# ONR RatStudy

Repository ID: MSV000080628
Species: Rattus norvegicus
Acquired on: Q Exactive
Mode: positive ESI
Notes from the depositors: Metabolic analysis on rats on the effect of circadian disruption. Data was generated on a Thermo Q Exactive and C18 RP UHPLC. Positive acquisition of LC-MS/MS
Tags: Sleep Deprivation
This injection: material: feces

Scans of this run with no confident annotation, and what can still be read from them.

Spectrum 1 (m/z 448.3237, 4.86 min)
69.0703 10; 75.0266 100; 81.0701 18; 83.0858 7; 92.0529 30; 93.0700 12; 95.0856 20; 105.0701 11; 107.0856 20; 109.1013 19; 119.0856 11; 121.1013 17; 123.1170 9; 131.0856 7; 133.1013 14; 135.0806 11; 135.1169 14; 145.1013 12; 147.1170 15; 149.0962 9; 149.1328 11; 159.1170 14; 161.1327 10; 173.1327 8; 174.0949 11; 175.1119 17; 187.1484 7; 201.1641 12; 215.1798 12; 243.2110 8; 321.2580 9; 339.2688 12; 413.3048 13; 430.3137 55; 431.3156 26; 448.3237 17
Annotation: Tentative composition C27H46NO2S+. (p = 0.84).
Annotated peaks: 69.0703 = C5H9+; 75.0266 = C3H7S+; 81.0701 = C6H9+; 83.0858 = C6H11+; 92.0529 = C3H10NS+; 93.0700 = C7H9+; 95.0856 = C7H11+; 105.0701 = C8H9+; 107.0856 = C8H11+; 109.1013 = C8H13+; 119.0856 = C9H11+; 121.1013 = C9H13+; 123.1170 = C9H15+; 131.0856 = C10H11+; 133.1013 = C10H13+; 135.0806 = C9H11O+; 135.1169 = C10H15+; 145.1013 = C11H13+; 147.1170 = C11H15+; 149.0962 = C10H13O+; 149.1328 = C11H17+; 159.1170 = C12H15+; 161.1327 = C12H17+; 173.1327 = C13H17+; 174.0949 = C8H16NOS+; 175.1119 = C12H15O+; 187.1484 = C14H19+; 201.1641 = C15H21+; 215.1798 = C16H23+; 243.2110 = C18H27+; 321.2580 = C24H33+ (loss of C3H13NO2S); 339.2688 = C24H35O+ (loss of C3H11NOS); 430.3137 = C27H44NOS+ (loss of H2O); 448.3237 = precursor

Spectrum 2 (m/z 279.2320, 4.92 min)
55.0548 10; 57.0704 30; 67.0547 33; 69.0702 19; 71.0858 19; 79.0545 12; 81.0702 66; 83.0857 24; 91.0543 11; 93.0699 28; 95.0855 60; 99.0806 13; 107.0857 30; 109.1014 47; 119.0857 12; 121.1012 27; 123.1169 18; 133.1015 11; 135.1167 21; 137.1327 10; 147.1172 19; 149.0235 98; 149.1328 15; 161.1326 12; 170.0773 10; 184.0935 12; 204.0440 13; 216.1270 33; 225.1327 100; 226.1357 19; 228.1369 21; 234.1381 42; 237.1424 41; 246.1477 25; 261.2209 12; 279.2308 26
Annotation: Ion formula C18H31O2+; adduct and structure open. (p = 1.00).
Annotated peaks: 55.0548 = C4H7+; 57.0704 = C4H9+; 67.0547 = C5H7+; 69.0702 = C5H9+; 71.0858 = C5H11+; 79.0545 = C6H7+; 81.0702 = C6H9+ (loss of C12H22O2); 83.0857 = C6H11+ (loss of C12H20O2); 91.0543 = C7H7+ (loss of C11H24O2); 93.0699 = C7H9+ (loss of C11H22O2); 95.0855 = C7H11+ (loss of C11H20O2); 99.0806 = C6H11O+ (loss of C12H20O); 107.0857 = C8H11+ (loss of C10H20O2); 109.1014 = C8H13+ (loss of C10H18O2); 119.0857 = C9H11+ (loss of C9H20O2); 121.1012 = C9H13+ (loss of C9H18O2); 123.1169 = C9H15+ (loss of C9H16O2); 133.1015 = C10H13+ (loss of C8H18O2); 135.1167 = C10H15+ (loss of C8H16O2); 137.1327 = C10H17+ (loss of C8H14O2); 147.1172 = C11H15+ (loss of C7H16O2); 149.1328 = C11H17+ (loss of C7H14O2); 161.1326 = C12H17+ (loss of C6H14O2); 261.2209 = C18H29O+ (loss of H2O); 279.2308 = precursor

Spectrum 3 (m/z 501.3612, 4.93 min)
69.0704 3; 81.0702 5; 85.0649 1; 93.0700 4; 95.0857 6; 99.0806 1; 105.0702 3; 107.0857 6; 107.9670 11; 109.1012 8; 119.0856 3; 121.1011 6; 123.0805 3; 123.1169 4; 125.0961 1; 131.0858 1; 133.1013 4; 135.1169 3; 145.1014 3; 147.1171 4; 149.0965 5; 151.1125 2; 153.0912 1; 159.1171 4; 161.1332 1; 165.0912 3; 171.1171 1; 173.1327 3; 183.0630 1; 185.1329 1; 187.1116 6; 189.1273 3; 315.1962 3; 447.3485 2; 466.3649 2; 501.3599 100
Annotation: Small ions: 173.1327 C13H17+, 171.1171 C13H15+, 161.1332 C12H17+, 159.1171 C12H15+, 151.1125 C10H15O+, 147.1171 C11H15+, 145.1014 C11H13+, 135.1169 C10H15+, 133.1013 C10H13+, 131.0858 C10H11+, 123.1169 C9H15+, 121.1011 C9H13+, 119.0856 C9H11+, 109.1012 C8H13+, 107.0857 C8H11+, 105.0702 C8H9+, 95.0857 C7H11+, 93.0700 C7H9+, 81.0702 C6H9+, 69.0704 C5H9+. Tentative formulas, best first: C28H53O5S+ 0.26. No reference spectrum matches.

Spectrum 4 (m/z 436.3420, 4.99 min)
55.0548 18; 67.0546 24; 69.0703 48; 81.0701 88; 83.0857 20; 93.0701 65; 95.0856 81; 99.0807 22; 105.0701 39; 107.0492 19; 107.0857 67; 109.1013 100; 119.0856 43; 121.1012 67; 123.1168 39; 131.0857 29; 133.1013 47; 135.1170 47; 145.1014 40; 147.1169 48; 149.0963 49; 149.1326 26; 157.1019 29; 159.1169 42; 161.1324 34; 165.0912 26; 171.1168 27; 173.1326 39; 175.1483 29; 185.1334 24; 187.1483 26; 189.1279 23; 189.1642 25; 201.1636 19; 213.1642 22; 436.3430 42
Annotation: Tentative formulas, best first: C26H46NO4+ 0.80. The first would be C26H45NO4 as [M+H]+. If C26H46NO4+: peaks explained: 213.1642 C16H21+, 201.1636 C15H21+, 189.1642 C14H21+, 189.1279 C13H17O+, 187.1483 C14H19+, 185.1334 C14H17+, 175.1483 C13H19+, 173.1326 C13H17+, 171.1168 C13H15+, 165.0912 C10H13O2+, 161.1324 C12H17+, 159.1169 C12H15+, 157.1019 C12H13+, 149.1326 C11H17+, 149.0963 C10H13O+, 147.1169 C11H15+, 145.1014 C11H13+, 135.1170 C10H15+, 133.1013 C10H13+, 131.0857 C10H11+, 123.1168 C9H15+, 121.1012 C9H13+, 119.0856 C9H11+, 109.1013 C8H13+, 107.0857 C8H11+, 107.0492 C7H7O+, 105.0701 C8H9+, 99.0807 C6H11O+, 95.0856 C7H11+, 93.0701 C7H9+, 83.0857 C6H11+, 81.0701 C6H9+, 69.0703 C5H9+, 67.0546 C5H7+, 55.0548 C4H7+. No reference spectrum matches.

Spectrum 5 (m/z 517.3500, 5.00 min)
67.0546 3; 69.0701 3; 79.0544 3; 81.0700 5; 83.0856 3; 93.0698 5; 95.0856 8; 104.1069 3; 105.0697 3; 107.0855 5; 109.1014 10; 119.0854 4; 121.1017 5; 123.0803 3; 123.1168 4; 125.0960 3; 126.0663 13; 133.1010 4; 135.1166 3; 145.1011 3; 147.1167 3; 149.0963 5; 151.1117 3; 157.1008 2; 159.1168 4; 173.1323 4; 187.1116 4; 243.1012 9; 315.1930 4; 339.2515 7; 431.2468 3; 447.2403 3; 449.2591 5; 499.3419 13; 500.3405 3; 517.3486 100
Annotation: Tentative composition C29H50NaO6+. This scan alone may not settle the call. (p = 0.72).
Annotated peaks: 67.0546 = C5H7+; 69.0701 = C5H9+; 79.0544 = C6H7+; 81.0700 = C6H9+; 83.0856 = C6H11+; 93.0698 = C7H9+; 95.0856 = C7H11+; 105.0697 = C8H9+; 107.0855 = C8H11+; 109.1014 = C8H13+; 119.0854 = C9H11+; 121.1017 = C9H13+; 123.0803 = C8H11O+; 123.1168 = C9H15+; 125.0960 = C8H13O+; 133.1010 = C10H13+; 135.1166 = C10H15+; 145.1011 = C11H13+; 147.1167 = C11H15+; 149.0963 = C10H13O+; 151.1117 = C10H15O+; 157.1008 = C12H13+; 159.1168 = C12H15+; 173.1323 = C13H17+; 187.1116 = C13H15O+; 315.1930 = C18H28NaO3+; 499.3419 = C29H48NaO5+ (loss of H2O); 517.3486 = precursor

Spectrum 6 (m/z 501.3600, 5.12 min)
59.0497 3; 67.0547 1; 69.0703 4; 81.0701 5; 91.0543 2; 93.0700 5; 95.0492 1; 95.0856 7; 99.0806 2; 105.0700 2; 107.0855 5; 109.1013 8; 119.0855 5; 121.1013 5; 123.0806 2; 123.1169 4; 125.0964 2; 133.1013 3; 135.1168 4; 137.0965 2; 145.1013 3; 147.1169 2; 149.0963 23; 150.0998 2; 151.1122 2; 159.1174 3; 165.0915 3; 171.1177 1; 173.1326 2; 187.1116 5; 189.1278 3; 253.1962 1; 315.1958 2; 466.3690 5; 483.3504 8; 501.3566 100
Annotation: Tentative composition C31H49O5+. This scan alone may not settle the call. (p = 0.57).
Annotated peaks: 59.0497 = C3H7O+; 67.0547 = C5H7+; 69.0703 = C5H9+; 81.0701 = C6H9+; 91.0543 = C7H7+; 93.0700 = C7H9+; 95.0492 = C6H7O+; 95.0856 = C7H11+; 99.0806 = C6H11O+; 105.0700 = C8H9+; 107.0855 = C8H11+; 109.1013 = C8H13+; 119.0855 = C9H11+; 121.1013 = C9H13+; 123.0806 = C8H11O+; 123.1169 = C9H15+; 125.0964 = C8H13O+; 133.1013 = C10H13+; 135.1168 = C10H15+; 137.0965 = C9H13O+; 145.1013 = C11H13+; 147.1169 = C11H15+; 149.0963 = C10H13O+; 151.1122 = C10H15O+; 159.1174 = C12H15+; 165.0915 = C10H13O2+; 171.1177 = C13H15+; 173.1326 = C13H17+; 187.1116 = C13H15O+; 189.1278 = C13H17O+; 253.1962 = C19H25+; 315.1958 = C20H27O3+ (loss of C11H22O2); 483.3504 = C31H47O4+ (loss of H2O); 501.3566 = precursor

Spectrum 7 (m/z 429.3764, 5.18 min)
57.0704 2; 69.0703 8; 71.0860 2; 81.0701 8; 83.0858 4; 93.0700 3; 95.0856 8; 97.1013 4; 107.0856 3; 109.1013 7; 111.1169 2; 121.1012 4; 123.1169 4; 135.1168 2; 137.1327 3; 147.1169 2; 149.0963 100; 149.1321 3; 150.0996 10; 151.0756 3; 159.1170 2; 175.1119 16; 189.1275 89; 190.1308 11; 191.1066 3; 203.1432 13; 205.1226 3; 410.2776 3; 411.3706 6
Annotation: Tentative composition C29H49O2+. This scan alone may not settle the call. (p = 0.70).
Annotated peaks: 69.0703 = C5H9+; 81.0701 = C6H9+; 83.0858 = C6H11+; 95.0856 = C7H11+; 109.1013 = C8H13+; 123.1169 = C9H15+; 149.0963 = C10H13O+; 175.1119 = C12H15O+; 189.1275 = C13H17O+; 203.1432 = C14H19O+

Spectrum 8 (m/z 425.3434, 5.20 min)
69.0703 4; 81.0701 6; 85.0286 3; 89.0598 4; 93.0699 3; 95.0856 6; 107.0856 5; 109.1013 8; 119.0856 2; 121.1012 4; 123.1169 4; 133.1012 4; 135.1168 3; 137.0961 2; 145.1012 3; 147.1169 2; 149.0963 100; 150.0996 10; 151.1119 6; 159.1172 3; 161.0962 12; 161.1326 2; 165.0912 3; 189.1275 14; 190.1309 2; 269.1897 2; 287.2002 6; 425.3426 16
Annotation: Tentatively alpha-Tocotrienol, CC(C)=CCCC(C)=CCCC(C)=CCCC1(C)CCc2c(C)c(O)c(C)c(C)c2O1 or a related isomer (C29H44O2, [M+H]+). (p = 0.51).
Ranked candidates for C29H44O2 [M+H]+: alpha-Tocotrienol, CC(C)=CCCC(C)=CCCC(C)=CCCC1(C)CCc2c(C)c(O)c(C)c(C)c2O1 (0.31); CC(=CCCC(C)=CCCC(C)=CCCC1(C)CCc2c(C)cc(C)c(C)c2O1)CO (in silico) (0.06); CC(C)C1=C2C3CCC4C(C)(CCC5C(C)(C)CCCC54C)C3CCC2(C=O)CC1=O (0.03); other (0.60)
Annotated peaks: 69.0703 = C5H9+; 81.0701 = C6H9+; 95.0856 = C7H11+; 107.0856 = C8H11+; 109.1013 = C8H13+; 149.0963 = C10H13O+; 151.1119 = C10H15O+; 161.0962 = C11H13O+; 189.1275 = C13H17O+; 287.2002 = C19H27O2+ (loss of C10H18); 425.3426 = precursor

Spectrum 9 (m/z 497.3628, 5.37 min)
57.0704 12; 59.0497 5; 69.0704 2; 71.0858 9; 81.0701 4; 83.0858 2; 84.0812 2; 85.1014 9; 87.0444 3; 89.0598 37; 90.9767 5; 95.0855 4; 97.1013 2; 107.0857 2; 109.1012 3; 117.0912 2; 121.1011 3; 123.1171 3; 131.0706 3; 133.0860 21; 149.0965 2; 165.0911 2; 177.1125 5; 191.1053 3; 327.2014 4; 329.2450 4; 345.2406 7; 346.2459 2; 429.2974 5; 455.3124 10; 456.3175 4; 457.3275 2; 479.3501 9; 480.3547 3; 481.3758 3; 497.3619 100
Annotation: Tentative composition C30H50NaO4+. (p = 0.54).
Annotated peaks: 57.0704 = C4H9+; 59.0497 = C3H7O+; 69.0704 = C5H9+; 71.0858 = C5H11+; 81.0701 = C6H9+; 83.0858 = C6H11+; 85.1014 = C6H13+; 87.0444 = C4H7O2+; 95.0855 = C7H11+; 97.1013 = C7H13+; 107.0857 = C8H11+; 109.1012 = C8H13+; 117.0912 = C6H13O2+; 121.1011 = C9H13+; 123.1171 = C9H15+; 131.0706 = C6H11O3+; 149.0965 = C10H13O+; 165.0911 = C10H13O2+; 191.1053 = C10H16NaO2+; 329.2450 = C20H34NaO2+ (loss of C10H16O2); 429.2974 = C25H42NaO4+ (loss of C5H8); 455.3124 = C27H44NaO4+ (loss of C3H6); 457.3275 = C27H46NaO4+ (loss of C3H4); 479.3501 = C30H48NaO3+ (loss of H2O); 497.3619 = precursor

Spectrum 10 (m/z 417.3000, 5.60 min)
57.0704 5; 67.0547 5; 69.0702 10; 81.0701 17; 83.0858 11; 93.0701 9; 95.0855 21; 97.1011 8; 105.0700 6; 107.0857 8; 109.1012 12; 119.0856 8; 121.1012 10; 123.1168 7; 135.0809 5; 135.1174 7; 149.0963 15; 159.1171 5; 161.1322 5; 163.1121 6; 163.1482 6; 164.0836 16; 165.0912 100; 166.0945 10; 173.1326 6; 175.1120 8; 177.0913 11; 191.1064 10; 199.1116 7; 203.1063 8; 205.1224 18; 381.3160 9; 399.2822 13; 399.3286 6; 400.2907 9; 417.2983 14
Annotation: Ion C26H41O4+, likely [M+H]+ of C26H40O4; structure open. (p = 0.74).
Annotated peaks: 57.0704 = C4H9+; 67.0547 = C5H7+; 69.0702 = C5H9+; 81.0701 = C6H9+; 83.0858 = C6H11+; 93.0701 = C7H9+; 95.0855 = C7H11+; 97.1011 = C7H13+; 105.0700 = C8H9+; 107.0857 = C8H11+; 109.1012 = C8H13+; 119.0856 = C9H11+; 121.1012 = C9H13+; 123.1168 = C9H15+; 135.0809 = C9H11O+; 135.1174 = C10H15+; 149.0963 = C10H13O+; 159.1171 = C12H15+; 161.1322 = C12H17+; 163.1121 = C11H15O+; 163.1482 = C12H19+; 164.0836 = C10H12O2+•; 165.0912 = C10H13O2+; 173.1326 = C13H17+; 175.1120 = C12H15O+; 177.0913 = C11H13O2+; 191.1064 = C12H15O2+; 199.1116 = C14H15O+; 203.1063 = C13H15O2+; 205.1224 = C13H17O2+; 417.2983 = precursor

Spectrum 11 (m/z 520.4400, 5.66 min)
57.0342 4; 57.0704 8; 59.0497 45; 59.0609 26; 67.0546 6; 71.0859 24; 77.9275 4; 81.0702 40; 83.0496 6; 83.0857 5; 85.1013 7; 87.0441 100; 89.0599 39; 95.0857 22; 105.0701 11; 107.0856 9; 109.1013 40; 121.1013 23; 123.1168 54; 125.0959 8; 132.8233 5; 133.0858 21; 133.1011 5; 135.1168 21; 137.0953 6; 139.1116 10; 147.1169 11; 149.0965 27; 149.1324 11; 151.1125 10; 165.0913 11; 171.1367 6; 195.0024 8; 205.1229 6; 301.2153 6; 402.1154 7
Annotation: Tentative composition C32H58NO4+. (p = 0.74).
Annotated peaks: 57.0342 = C3H5O+; 57.0704 = C4H9+; 59.0497 = C3H7O+; 67.0546 = C5H7+; 71.0859 = C5H11+; 81.0702 = C6H9+; 83.0496 = C5H7O+; 83.0857 = C6H11+; 85.1013 = C6H13+; 87.0441 = C4H7O2+; 95.0857 = C7H11+; 105.0701 = C8H9+; 107.0856 = C8H11+; 109.1013 = C8H13+; 121.1013 = C9H13+; 123.1168 = C9H15+; 125.0959 = C8H13O+; 133.1011 = C10H13+; 135.1168 = C10H15+; 137.0953 = C9H13O+; 139.1116 = C9H15O+; 147.1169 = C11H15+; 149.0965 = C10H13O+; 149.1324 = C11H17+; 151.1125 = C10H15O+; 165.0913 = C10H13O2+; 205.1229 = C13H17O2+

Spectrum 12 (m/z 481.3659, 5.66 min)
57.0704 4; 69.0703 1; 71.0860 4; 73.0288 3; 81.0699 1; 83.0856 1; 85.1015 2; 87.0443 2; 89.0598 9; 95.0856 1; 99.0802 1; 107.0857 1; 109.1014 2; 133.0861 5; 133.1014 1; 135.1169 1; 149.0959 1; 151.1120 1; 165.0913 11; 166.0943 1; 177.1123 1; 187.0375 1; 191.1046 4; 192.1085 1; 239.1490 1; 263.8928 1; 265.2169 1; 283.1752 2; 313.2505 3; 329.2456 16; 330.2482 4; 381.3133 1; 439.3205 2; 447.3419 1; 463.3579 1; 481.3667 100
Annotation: Ion C30H50NaO3+, likely [M+Na]+ of C30H50O3; structure open. (p = 0.71).
Annotated peaks: 57.0704 = C4H9+; 69.0703 = C5H9+; 71.0860 = C5H11+; 73.0288 = C3H5O2+; 81.0699 = C6H9+; 83.0856 = C6H11+; 85.1015 = C6H13+; 87.0443 = C4H7O2+; 95.0856 = C7H11+; 107.0857 = C8H11+; 109.1014 = C8H13+; 133.1014 = C10H13+; 135.1169 = C10H15+; 151.1120 = C10H15O+; 165.0913 = C10H13O2+; 187.0375 = C9H8NaO3+; 191.1046 = C10H16NaO2+; 265.2169 = C17H29O2+; 313.2505 = C20H34NaO+ (loss of C10H16O2); 439.3205 = C27H44NaO3+ (loss of C3H6); 463.3579 = C30H48NaO2+ (loss of H2O); 481.3667 = precursor

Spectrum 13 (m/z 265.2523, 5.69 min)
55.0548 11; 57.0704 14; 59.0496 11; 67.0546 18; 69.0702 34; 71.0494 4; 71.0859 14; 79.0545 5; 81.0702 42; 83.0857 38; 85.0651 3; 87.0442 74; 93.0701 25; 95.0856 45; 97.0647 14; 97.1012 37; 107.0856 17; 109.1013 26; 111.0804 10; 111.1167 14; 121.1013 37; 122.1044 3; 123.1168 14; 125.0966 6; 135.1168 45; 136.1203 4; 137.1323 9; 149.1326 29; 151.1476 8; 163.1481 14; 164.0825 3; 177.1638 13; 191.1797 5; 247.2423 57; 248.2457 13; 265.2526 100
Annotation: Ion formula C18H33O+; adduct and structure open. (p = 1.00).
Annotated peaks: 55.0548 = C4H7+; 57.0704 = C4H9+; 59.0496 = C3H7O+; 67.0546 = C5H7+ (loss of C13H26O); 69.0702 = C5H9+ (loss of C13H24O); 71.0494 = C4H7O+ (loss of C14H26); 71.0859 = C5H11+ (loss of C13H22O); 79.0545 = C6H7+ (loss of C12H26O); 81.0702 = C6H9+ (loss of C12H24O); 83.0857 = C6H11+ (loss of C12H22O); 93.0701 = C7H9+ (loss of C11H24O); 95.0856 = C7H11+ (loss of C11H22O); 97.0647 = C6H9O+ (loss of C12H24); 97.1012 = C7H13+ (loss of C11H20O); 107.0856 = C8H11+ (loss of C10H22O); 109.1013 = C8H13+ (loss of C10H20O); 111.0804 = C7H11O+ (loss of C11H22); 111.1167 = C8H15+ (loss of C10H18O); 121.1013 = C9H13+ (loss of C9H20O); 123.1168 = C9H15+ (loss of C9H18O); 125.0966 = C8H13O+ (loss of C10H20); 135.1168 = C10H15+ (loss of C8H18O); 137.1323 = C10H17+ (loss of C8H16O); 149.1326 = C11H17+ (loss of C7H16O); 151.1476 = C11H19+ (loss of C7H14O); 163.1481 = C12H19+ (loss of C6H14O); 177.1638 = C13H21+ (loss of C5H12O); 191.1797 = C14H23+ (loss of C4H10O); 247.2423 = C18H31+ (loss of H2O); 265.2526 = precursor

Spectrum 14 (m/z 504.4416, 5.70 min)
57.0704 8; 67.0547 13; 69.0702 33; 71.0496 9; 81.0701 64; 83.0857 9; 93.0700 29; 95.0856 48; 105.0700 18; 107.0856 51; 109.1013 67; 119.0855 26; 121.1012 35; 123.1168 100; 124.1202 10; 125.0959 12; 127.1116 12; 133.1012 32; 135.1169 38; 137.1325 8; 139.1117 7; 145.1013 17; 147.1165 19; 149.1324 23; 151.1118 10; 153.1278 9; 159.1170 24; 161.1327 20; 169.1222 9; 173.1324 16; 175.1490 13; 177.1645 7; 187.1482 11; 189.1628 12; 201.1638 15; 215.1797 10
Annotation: Ion C32H58NO3+, likely [M+NH4]+ of C32H54O3; structure open. (p = 0.81).
Annotated peaks: 57.0704 = C4H9+; 67.0547 = C5H7+; 69.0702 = C5H9+; 71.0496 = C4H7O+; 81.0701 = C6H9+; 83.0857 = C6H11+; 93.0700 = C7H9+; 95.0856 = C7H11+; 105.0700 = C8H9+; 107.0856 = C8H11+; 109.1013 = C8H13+; 119.0855 = C9H11+; 121.1012 = C9H13+; 123.1168 = C9H15+; 125.0959 = C8H13O+; 127.1116 = C8H15O+; 133.1012 = C10H13+; 135.1169 = C10H15+; 137.1325 = C10H17+; 139.1117 = C9H15O+; 145.1013 = C11H13+; 147.1165 = C11H15+; 149.1324 = C11H17+; 151.1118 = C10H15O+; 153.1278 = C10H17O+; 159.1170 = C12H15+; 161.1327 = C12H17+; 169.1222 = C10H17O2+; 173.1324 = C13H17+; 175.1490 = C13H19+; 177.1645 = C13H21+; 187.1482 = C14H19+; 189.1628 = C14H21+; 201.1638 = C15H21+; 215.1797 = C16H23+

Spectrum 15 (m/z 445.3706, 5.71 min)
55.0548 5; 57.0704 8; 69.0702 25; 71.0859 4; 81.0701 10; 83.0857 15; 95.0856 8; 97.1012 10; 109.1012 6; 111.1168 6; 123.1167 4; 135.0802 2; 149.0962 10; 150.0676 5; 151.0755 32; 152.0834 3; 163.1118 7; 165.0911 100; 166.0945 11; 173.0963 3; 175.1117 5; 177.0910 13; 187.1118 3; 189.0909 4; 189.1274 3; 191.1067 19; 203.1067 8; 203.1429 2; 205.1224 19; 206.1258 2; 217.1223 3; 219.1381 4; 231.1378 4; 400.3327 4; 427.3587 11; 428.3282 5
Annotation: Tentative composition C29H49O3+. This scan alone may not settle the call. (p = 0.76).
Ranked candidates for C29H48O3 [M+H]+: Cc1c(C)c2c(c(C)c1O)CC(=O)C(C)(CCCC(C)CCCC(C)CCCC(C)C)O2 (0.07); Cc1c(C)c2c(c(C)c1O)CCC(C)(CCCC(C)CCCC(C)CCCC1(C)CO1)O2 (in silico) (0.05); other (0.88)
Annotated peaks: 55.0548 = C4H7+; 57.0704 = C4H9+; 69.0702 = C5H9+; 71.0859 = C5H11+; 81.0701 = C6H9+; 83.0857 = C6H11+; 95.0856 = C7H11+; 97.1012 = C7H13+; 109.1012 = C8H13+; 111.1168 = C8H15+; 149.0962 = C10H13O+; 151.0755 = C9H11O2+; 163.1118 = C11H15O+; 165.0911 = C10H13O2+; 175.1117 = C12H15O+; 177.0910 = C11H13O2+; 189.0909 = C12H13O2+; 191.1067 = C12H15O2+; 203.1067 = C13H15O2+; 205.1224 = C13H17O2+; 219.1381 = C14H19O2+; 427.3587 = C29H47O2+ (loss of H2O)

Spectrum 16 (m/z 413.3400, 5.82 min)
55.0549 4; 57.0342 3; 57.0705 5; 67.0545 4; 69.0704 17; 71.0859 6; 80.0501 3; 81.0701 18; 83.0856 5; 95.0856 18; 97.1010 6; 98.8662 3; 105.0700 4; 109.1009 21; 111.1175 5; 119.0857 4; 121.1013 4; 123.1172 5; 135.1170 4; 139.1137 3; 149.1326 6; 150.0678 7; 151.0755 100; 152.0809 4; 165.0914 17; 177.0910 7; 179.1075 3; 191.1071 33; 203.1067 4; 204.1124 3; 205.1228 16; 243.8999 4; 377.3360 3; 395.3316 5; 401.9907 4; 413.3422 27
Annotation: Tentatively CC(C)=CCCC(C)CCCC(C)=CCCC1(C)CCc2cc(O)c(C)c(C)c2O1 or a related isomer (C28H44O2, [M+H]+). (p = 0.51).
Ranked candidates for C28H44O2 [M+H]+: CC(C)=CCCC(C)CCCC(C)=CCCC1(C)CCc2cc(O)c(C)c(C)c2O1 (0.31); CC(=CCCC1(C)CCc2c(C)c(O)cc(C)c2O1)CCC=C(C)CCCC(C)C (0.18); C=CC(C(C)CCC=C(C)CCCC(C)C)C1(C)CCc2c(C)c(O)cc(C)c2O1 (0.04); other (0.47)
Annotated peaks: 57.0705 = C4H9+; 69.0704 = C5H9+; 71.0859 = C5H11+; 81.0701 = C6H9+; 83.0856 = C6H11+; 95.0856 = C7H11+; 97.1010 = C7H13+; 109.1009 = C8H13+; 111.1175 = C8H15+; 119.0857 = C9H11+; 121.1013 = C9H13+; 123.1172 = C9H15+; 135.1170 = C10H15+; 149.1326 = C11H17+; 151.0755 = C9H11O2+; 165.0914 = C10H13O2+; 177.0910 = C11H13O2+; 191.1071 = C12H15O2+; 205.1228 = C13H17O2+; 395.3316 = C28H43O+ (loss of H2O); 413.3422 = precursor
